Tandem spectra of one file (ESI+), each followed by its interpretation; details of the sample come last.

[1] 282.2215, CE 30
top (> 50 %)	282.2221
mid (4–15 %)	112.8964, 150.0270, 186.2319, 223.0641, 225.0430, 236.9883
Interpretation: Reads as siloxane background ion. Elutes at 52.7 min.

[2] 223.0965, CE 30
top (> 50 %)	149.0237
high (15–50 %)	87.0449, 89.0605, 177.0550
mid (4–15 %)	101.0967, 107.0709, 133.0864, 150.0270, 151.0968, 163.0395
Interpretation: Likely Diethyl phthalate, CCOC(=O)c1ccccc1C(=O)OCC (C12H14O4, [M+H]+). Likely class: Benzene and substituted derivatives. Elutes at 52.7 min.
Annotated peaks: 87.0449 C4H7O2+; 89.0605 C4H9O2+; 107.0709 C4H11O3+; 149.0237 C8H5O3+ (loss of C4H10O); 163.0395 C9H7O3+ (loss of C3H8O); 177.0550 C10H9O3+ (loss of C2H6O)
Possible structures for C12H14O4 [M+H]+ (probability): Diethyl phthalate, CCOC(=O)c1ccccc1C(=O)OCC: 85%; none of these: 15%

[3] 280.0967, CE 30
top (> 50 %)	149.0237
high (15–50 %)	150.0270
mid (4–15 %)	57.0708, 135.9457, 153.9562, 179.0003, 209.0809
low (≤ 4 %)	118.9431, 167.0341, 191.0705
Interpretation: Tentative formulas, best first: C17H14NO3+ 0.44. The spectrum may be mixed. Elutes at 52.8 min.

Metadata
Source given for the study: Reticulitermes speratus
Acquired on: Q Exactive
Sample metadata: tissue: Queen food; isolate: QF_MT548; organism: Reticulitermes speratus
